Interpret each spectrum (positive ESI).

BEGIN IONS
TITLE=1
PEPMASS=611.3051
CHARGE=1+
81.0701 6 C6H9+
89.0599 16 C4H9O2+
95.0855 7 C7H11+
115.0869 7
125.0964 7 C8H13O+
133.0862 9
183.1383 8 C11H19O2+
201.1126 7 C10H17O4+
211.0946 5 C9H16NaO4+
215.1286 7 C11H19O4+
243.1200 8 C10H20NaO5+
261.1311 14 C10H22NaO6+
287.1473 21 C12H24NaO6+
305.1576 69 C12H26NaO7+
312.2540 14
323.0868 14
331.1732 13 C14H28NaO7+
349.1840 100 C14H30NaO8+
367.1136 36
411.1399 35
423.2001 6 C20H32NaO8+
429.1505 20
END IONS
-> Tentative composition C29H48NaO12+. Retention time: 9.5 min.

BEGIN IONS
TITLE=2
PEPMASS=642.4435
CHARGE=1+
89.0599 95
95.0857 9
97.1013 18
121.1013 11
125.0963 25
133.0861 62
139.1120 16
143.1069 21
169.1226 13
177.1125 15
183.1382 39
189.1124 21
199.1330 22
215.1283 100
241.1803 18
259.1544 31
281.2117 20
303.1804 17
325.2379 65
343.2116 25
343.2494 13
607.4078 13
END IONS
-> Losses from the precursor: H2O + NH3 to 607.4078. Small ions: 169.1226 C10H17O2+, 143.1069 C8H15O2+, 139.1120 C9H15O+, 125.0963 C8H13O+, 121.1013 C9H13+, 97.1013 C7H13+, 95.0857 C7H11+, 89.0599 C4H9O2+. Possible markers: 89.0599 (polyethylene glycol unit). Tentative formulas, best first: C31H64NO12+ (score 0.46, explains 100%). Retention time: 9.4 min.

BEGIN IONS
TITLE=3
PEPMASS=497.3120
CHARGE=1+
81.0701 13 C6H9+
83.0494 11 C5H7O+
85.0650 5 C5H9O+
93.0700 13 C7H9+
95.0492 18 C6H7O+
95.0856 7 C7H11+
105.0700 5 C8H9+
107.0856 14 C8H11+
109.0649 11 C7H9O+
109.1013 100 C8H13+
121.1013 9 C9H13+
123.1169 10 C9H15+
127.0755 8 C7H11O2+
135.0806 8 C9H11O+
145.1013 9 C11H13+
151.1119 10 C10H15O+
155.0704 13 C8H11O3+
159.1170 8 C12H15+
177.1639 6 C13H21+
193.1589 13 C13H21O+
205.1225 6 C13H17O2+
285.1852 5
END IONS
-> Ion C27H45O8+, likely [M+H]+ of C27H44O8; structure open. (p = 0.85). Retention time: 9.6 min.

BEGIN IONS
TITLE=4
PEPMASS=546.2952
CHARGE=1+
81.0702 10 C6H9+
83.0858 4 C6H11+
85.1014 10 C6H13+
89.0599 15 C4H9O2+
95.0857 16 C7H11+
97.1014 6 C7H13+
109.1014 11 C8H13+
111.1171 5 C8H15+
123.1171 6 C9H15+
125.0000 6
133.0860 8
137.1324 3
211.2060 28 C14H27O+
229.2169 6 C14H29O2+
285.2429 100 C17H33O3+
303.2534 11 C17H35O4+
511.2581 6 C23H43O10S+ (H2O + NH3 lost)
END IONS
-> Tentatively the lipid SQMG 14:0 (C23H44O11S, [M+NH4]+). (p = 0.65). Retention time: 9.5 min.

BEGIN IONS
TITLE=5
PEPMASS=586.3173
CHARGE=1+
81.0702 5 C6H9+
87.0443 5 C4H7O2+
89.0599 25
95.0857 6 C7H11+
97.1014 5 C7H13+
101.0598 5 C5H9O2+
107.0494 11 C7H7O+
121.0758 5
133.0862 16
135.0807 100 C9H11O+
157.1224 4 C9H17O2+
171.1383 7 C10H19O2+
173.0965 4 C12H13O+
177.1129 5
215.1282 16 C11H19O4+
241.1801 10 C14H25O3+
242.1840 9
243.1859 6
249.0896 8
419.2227 5 C27H31O4+
452.2452 6 C27H34NO5+
586.3166 51 C36H44NO6+ (precursor)
END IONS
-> Tentative composition C36H44NO6+. Class: Benzene and substituted derivatives. (p = 0.74). Retention time: 9.3 min.

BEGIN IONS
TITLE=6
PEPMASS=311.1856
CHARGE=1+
98.9843 14
111.0442 5 C6H7O2+
143.0106 7
153.0548 9 C8H9O3+
181.0497 5 C9H9O4+
181.1224 3
191.1068 5 C12H15O2+
209.1175 100 C12H17O3+
237.1124 81 C13H17O4+ (C4H10O lost)
255.1230 15 C13H19O5+ (C4H8 lost)
293.1752 6 C17H25O4+ (H2O lost)
311.1859 6 C17H27O5+ (precursor)
END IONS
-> Ion C17H27O5+, likely [M+H]+ of C17H26O5; structure open. (p = 0.83). Retention time: 9.2 min.

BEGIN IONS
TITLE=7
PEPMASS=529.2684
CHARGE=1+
81.0701 12 C6H9+
83.0858 5 C6H11+
85.1014 12 C6H13+
89.0599 6 C4H9O2+
95.0857 23 C7H11+
97.1014 8 C7H13+
109.1014 15 C8H13+
111.1170 7 C8H15+
123.1169 9 C9H15+
133.0862 3
137.1328 4 C10H17+
211.2060 30 C14H27O+
229.2169 7 C14H29O2+
285.2429 100 C17H33O3+
END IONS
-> Probably SQMG 14:0, C23H44O11S, as [M+H]+. (p = 0.82). Retention time: 9.5 min.

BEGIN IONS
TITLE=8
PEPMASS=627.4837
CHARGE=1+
81.0702 63 C6H9+
83.0859 23 C6H11+
89.0599 47
93.0700 33 C7H9+
95.0857 60 C7H11+
97.1014 23 C7H13+
105.0701 30 C8H9+
107.0856 34 C8H11+
109.1014 40 C8H13+
121.1014 60 C9H13+
123.1168 22 C9H15+
131.0856 22 C10H11+
133.0862 25
133.1011 31
135.1171 41 C10H15+
139.1121 24 C9H15O+
149.1328 25 C11H17+
183.1386 51 C11H19O2+
215.1283 100 C11H19O4+
216.1317 50
229.1436 30 C12H21O4+
230.1475 22
END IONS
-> Ion C36H67O8+, likely [M+H]+ of C36H66O8; structure open. (p = 0.76). Retention time: 9.3 min.

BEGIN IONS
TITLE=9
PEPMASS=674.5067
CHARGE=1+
81.0702 3
87.0443 6 C4H7O2+
89.0599 15 C4H9O2+
97.0651 3
99.0807 5 C6H11O+
101.0964 5 C6H13O+
103.0391 5 C4H7O3+
115.0756 13 C6H11O2+
117.0912 100 C6H13O2+
133.0861 10
171.1383 16 C10H19O2+
175.1333 33 C9H19O3+
177.1133 3
184.0736 3
185.1541 6 C11H21O2+
215.1282 5 C11H19O4+
225.1847 4
229.1439 9 C12H21O4+
233.1752 13 C12H25O4+
END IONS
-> Tentatively PPG (11), CC(O)COC(C)COC(C)COC(C)COC(C)COC(C)COC(C)COC(C)COC(C)COC(C)COC(C)CO (C33H68O12, [M+NH4]+). Class: Organooxygen compounds. This scan alone may not settle the call. (p = 0.66). Retention time: 9.5 min.
Structure candidates for C33H68O12 [M+NH4]+, most likely first: PPG (11), CC(O)COC(C)COC(C)COC(C)COC(C)COC(C)COC(C)COC(C)COC(C)COC(C)COC(C)CO: 0.66; other: 0.34

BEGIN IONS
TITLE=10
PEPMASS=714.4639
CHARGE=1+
81.0701 5 C6H9+
89.0599 7 C4H9O2+
93.0700 3
97.1013 6 C7H13+
99.0441 3
121.1013 7 C9H13+
125.0963 5 C8H13O+
133.0861 4
139.1119 16 C9H15O+
157.1226 3
183.1382 21 C11H19O2+
197.1174 5 C11H17O3+
199.1331 4 C11H19O3+
201.1487 6 C11H21O3+
215.1282 100 C11H19O4+
245.1750 4 C13H25O4+
259.1544 15 C13H23O5+
303.1806 8 C15H27O6+
347.2070 4 C17H31O7+
714.4642 4 C34H68NO14+ (precursor)
END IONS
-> Tentatively CCCCCCCCCC(=O)OCCOCCOCCOCCOCCOCCOCCOCCOCCOC(=O)CCCCC(=O)O or a related isomer (C34H64O14, [M+NH4]+). (p = 0.50). Retention time: 9.2 min.

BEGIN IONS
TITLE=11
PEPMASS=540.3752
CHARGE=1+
81.0702 4
89.0599 19 C4H9O2+
95.0857 5 C7H11+
99.0442 61 C5H7O2+
133.0861 15
161.1328 5 C12H17+
169.1590 38 C11H21O+
177.1124 4
197.1539 23 C12H21O2+
241.1803 100 C14H25O3+
END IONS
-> Tentative composition C26H54NO10+. (p = 0.85). Retention time: 9.5 min.

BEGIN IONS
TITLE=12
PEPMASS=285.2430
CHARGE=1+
81.0702 20 C6H9+
83.0858 9 C6H11+
85.1014 24 C6H13+
89.0599 7
93.0701 4 C7H9+
95.0857 32 C7H11+
97.1013 9 C7H13+
103.0755 5 C5H11O2+
107.0857 3 C8H11+
109.1014 18 C8H13+
111.1171 6 C8H15+
113.0962 4 C7H13O+
119.0857 3 C9H11+
121.1014 3 C9H13+
123.1170 9 C9H15+
137.1327 4 C10H17+
211.2060 8 C14H27O+ (C3H6O2 lost)
221.1902 4 C15H25O+ (C2H8O2 lost)
229.0864 51
229.2166 9 C14H29O2+ (C3H4O lost)
249.1859 3
285.2430 100 C17H33O3+ (precursor)
END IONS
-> Ion formula C17H33O3+; adduct and structure open. Possibly formed in the source. (p = 1.00). Retention time: 9.6 min.

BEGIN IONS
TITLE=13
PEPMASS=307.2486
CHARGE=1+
81.0702 10 C6H9+
87.0443 9 C4H7O2+
89.0599 100 C4H9O2+
93.0702 9 C7H9+
95.0857 11 C7H11+
97.0650 7 C6H9O+
107.0705 7 C4H11O3+
107.0856 8 C8H11+
109.1013 6 C8H13+
121.1015 13 C9H13+
123.0807 8 C8H11O+
133.0862 32
133.1012 7
139.1119 12 C9H15O+
183.1382 18
184.1780 15
195.1233 13 C8H19O5+
201.1125 7
219.1383 10
249.1831 39
261.1846 6
289.1800 7
END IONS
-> Tentative composition C16H35O5+. Class: Organooxygen compounds. (p = 0.85). Retention time: 9.6 min.
Structure candidates for C16H34O5 [M+H]+, most likely first: CCCCCCCCOCCOCCOCCOCCO: 0.50; other: 0.50

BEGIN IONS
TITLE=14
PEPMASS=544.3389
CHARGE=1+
84.0559 61 C3H6N3+
87.0442 5 C4H7O2+
89.0599 5
93.0700 4 C7H9+
101.0600 4 C5H9O2+
107.0857 3
110.0714 7 C5H8N3+
115.0755 4 C6H11O2+
124.0872 4 C6H10N3+
133.0862 3
171.1382 5 C10H19O2+
185.1538 8 C11H21O2+
192.1497 3
208.1447 8 C11H18N3O+
424.2964 9 C26H38N3O2+
442.3067 3
484.3179 86 C28H42N3O4+ (C2H4O2 lost)
544.3383 100 C30H46N3O6+ (precursor)
END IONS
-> Ion C30H46N3O6+, likely [M+H]+ of C30H45N3O6; structure open. (p = 0.85). Retention time: 9.4 min.

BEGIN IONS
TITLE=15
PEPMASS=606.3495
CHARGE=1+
83.0858 24 C6H11+
89.0599 18 C4H9O2+
97.1013 27 C7H13+
111.0806 14 C7H11O+
125.0963 43 C8H13O+
133.0861 11
139.0755 10 C8H11O2+
153.0912 15 C9H13O2+
157.0862 10 C8H13O3+
171.1017 11 C9H15O3+
175.0967 23 C8H15O4+
189.1124 49 C9H17O4+
213.1124 45 C11H17O4+
227.1282 100 C12H19O4+
245.1384 12 C12H21O5+
383.2071 40 C20H31O7+
397.2227 24 C21H33O7+
401.2176 57 C20H33O8+
415.2334 27 C21H35O8+
535.2907 10 C29H43O9+ (H9NO3 lost)
553.3011 27 C29H45O10+ (2 H2O + NH3 lost)
571.3119 22 C29H47O11+ (H2O + NH3 lost)
END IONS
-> Tentative composition C29H52NO12+. Retention time: 9.4 min.

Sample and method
Source given for the study: environmental samples
Mass spectrometer: Q Exactive
Run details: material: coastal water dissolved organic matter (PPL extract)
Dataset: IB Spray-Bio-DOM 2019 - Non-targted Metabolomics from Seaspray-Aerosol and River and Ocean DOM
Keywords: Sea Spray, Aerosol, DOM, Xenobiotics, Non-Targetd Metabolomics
